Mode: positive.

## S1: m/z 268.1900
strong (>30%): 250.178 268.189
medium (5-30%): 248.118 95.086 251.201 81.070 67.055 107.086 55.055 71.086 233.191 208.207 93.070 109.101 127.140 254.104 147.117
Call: Tentative composition C15H26NO3+. This scan alone may not settle the call. Observed at 282 s.

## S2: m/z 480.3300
strong (>30%): 480.331 [C27H46NO6+ precursor] 316.263 [C21H34NO+ loss of C6H12O5]
weak (<5%): 317.267 334.273 [C21H36NO2+ loss of C6H10O4] 278.091 59.050 [C3H7O+] 372.935 69.034
Call: Tentative composition C27H46NO6+. This scan alone may not settle the call. Estimated probability 0.86. Observed at 283 s.

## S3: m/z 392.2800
strong (>30%): 392.280 [C23H38NO4+ precursor]
medium (5-30%): 190.123 [C12H16NO+] 222.150 [C13H20NO2+ loss of C10H18O2]
weak (<5%): 149.023 [C8H5O3+] 80.948
Call: Tentative composition C23H38NO4+. Estimated probability 0.77. Observed at 283 s.

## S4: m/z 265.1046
strong (>30%): 265.105 [C12H18NaO5+ precursor]
medium (5-30%): 95.086 [C7H11+ loss of C5H7NaO5] 109.102 [C8H13+ loss of C4H5NaO5] 119.086 [C9H11+ loss of C3H7NaO5] 149.096 [C10H13O+ loss of C2H5NaO4] 93.070 [C7H9+ loss of C5H9NaO5] 83.021 107.086 [C8H11+ loss of C4H7NaO5] 123.080 [C8H11O+ loss of C4H7NaO4] 57.071 [C4H9+] 145.075 69.045
weak (<5%): 71.022
Call: Tentative composition C12H18NaO5+. This scan alone may not settle the call. Estimated probability 0.72. Observed at 284 s.

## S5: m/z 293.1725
strong (>30%): 293.173 [C15H26NaO4+ precursor]
medium (5-30%): 84.960 275.200 81.070 [C6H9+] 95.086 [C7H11+ loss of C8H15NaO4] 228.914 119.085 [C9H11+ loss of C6H15NaO4]
weak (<5%): 246.854 173.132 [C13H17+ loss of C2H9NaO4] 93.070 [C7H9+] 95.049 [C6H7O+ loss of C9H19NaO3] 177.128 [C12H17O+ loss of C3H9NaO3] 121.101 [C9H13+ loss of C6H13NaO4] 147.117 [C11H15+ loss of C4H11NaO4] 79.054 [C6H7+] 105.070 [C8H9+ loss of C7H17NaO4] 243.210 97.065 [C6H9O+ loss of C9H17NaO3] 69.070 [C5H9+] 85.065 [C5H9O+] 239.184 188.890 145.101 [C11H13+ loss of C4H13NaO4] 91.097 71.049 [C4H7O+]
Call: Likely formula C15H26O4 ([M+Na]+, ion C15H26NaO4+). This scan alone may not settle the call. Estimated probability 0.70. Observed at 284 s.

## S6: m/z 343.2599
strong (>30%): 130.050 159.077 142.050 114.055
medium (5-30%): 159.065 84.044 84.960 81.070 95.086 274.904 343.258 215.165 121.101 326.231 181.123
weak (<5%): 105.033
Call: By mass alone: 159.077 C6H11N2O3+, 142.050 C6H8NO3+, 130.050 C5H8NO3+, 121.101 C9H13+, 114.055 C5H8NO2+, 95.086 C7H11+, 84.044 C4H6NO+, 81.070 C6H9+. Observed at 286 s.

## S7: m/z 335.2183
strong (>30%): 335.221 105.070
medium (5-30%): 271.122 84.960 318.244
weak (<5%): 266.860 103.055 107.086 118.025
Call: By mass alone: 107.086 C8H11+, 105.070 C8H9+, 103.055 C8H7+. Observed at 286 s.

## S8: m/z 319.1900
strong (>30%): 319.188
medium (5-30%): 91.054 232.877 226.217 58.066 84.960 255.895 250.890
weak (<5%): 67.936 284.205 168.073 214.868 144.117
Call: By mass alone: 91.054 C7H7+, 58.066 C3H8N+. Observed at 287 s.

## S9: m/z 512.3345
strong (>30%): 184.073 [C5H15NO4P+] 104.107 [C5H14NO+]
medium (5-30%): 86.097 [C5H12N+] 512.335 [C24H51NO8P+ precursor] 494.321
Call: A weak lead: LPC 16:0;O, C24H50NO8P, [M+H]+. Estimated probability 0.98. Observed at 287 s.

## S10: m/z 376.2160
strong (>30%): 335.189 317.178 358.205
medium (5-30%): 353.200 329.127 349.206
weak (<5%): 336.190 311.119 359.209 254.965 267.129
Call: Neutral losses: H2O to 358.205. Tentative formulas, best first: C18H34NO5S+ 0.24. Observed at 289 s.

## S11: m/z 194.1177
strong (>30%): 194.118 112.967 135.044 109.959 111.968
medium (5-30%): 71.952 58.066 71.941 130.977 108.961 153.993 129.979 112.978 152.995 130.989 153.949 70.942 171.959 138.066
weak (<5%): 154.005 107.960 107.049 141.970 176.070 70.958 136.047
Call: Composition C11H16NO2+; not identified further. This scan alone may not settle the call. Some main peaks are unassigned, so the spectrum may be mixed. Observed at 289 s.

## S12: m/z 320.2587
strong (>30%): 320.258 [C20H34NO2+ precursor] 302.247 [C20H32NO+ loss of H2O]
medium (5-30%): 84.960
weak (<5%): 232.879 302.215 257.106 91.055 [C7H7+] 250.889 214.868 119.086 [C9H11+] 303.252 81.070 [C6H9+] 297.920 219.078 69.070 [C5H9+] 54.992
Call: Likely formula C20H33NO2 ([M+H]+, ion C20H34NO2+). Estimated probability 0.70. Observed at 290 s.

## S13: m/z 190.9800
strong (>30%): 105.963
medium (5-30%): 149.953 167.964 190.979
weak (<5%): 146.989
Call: Likely inorganic or metal-containing ion. Estimated probability 0.80. Observed at 290 s.

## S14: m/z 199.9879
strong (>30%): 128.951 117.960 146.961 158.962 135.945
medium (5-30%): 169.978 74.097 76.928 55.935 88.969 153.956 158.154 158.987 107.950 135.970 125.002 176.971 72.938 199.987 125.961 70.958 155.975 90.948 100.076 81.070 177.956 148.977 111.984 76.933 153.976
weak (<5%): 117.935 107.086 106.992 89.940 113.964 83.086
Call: Likely inorganic or metal-containing ion. Estimated probability 0.80. Observed at 291 s.

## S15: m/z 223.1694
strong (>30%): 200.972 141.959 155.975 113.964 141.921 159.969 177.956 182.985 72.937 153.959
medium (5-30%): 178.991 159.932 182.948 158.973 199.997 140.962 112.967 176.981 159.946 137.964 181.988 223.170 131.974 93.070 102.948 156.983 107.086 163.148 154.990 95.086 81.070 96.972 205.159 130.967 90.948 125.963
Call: Composition C14H23O2+; not identified further. This scan alone may not settle the call. Some main peaks are unassigned, so the spectrum may be mixed. Observed at 292 s.

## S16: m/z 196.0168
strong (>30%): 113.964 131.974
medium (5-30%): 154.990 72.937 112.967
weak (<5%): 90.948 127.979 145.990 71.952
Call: Likely inorganic or metal-containing ion. Estimated probability 0.80. Observed at 292 s.

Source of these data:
Sample origin: Mus musculus
MS platform: Q Exactive
This injection: treatment: control (no sleep deprivation); strain: C57BL/6N; material: serum; health: healthy; method: C18 reverse phase, positive mode, Q Exactive; extract: methanol-water (4:1)
Dataset: ONR Primary - plasma
MassIVE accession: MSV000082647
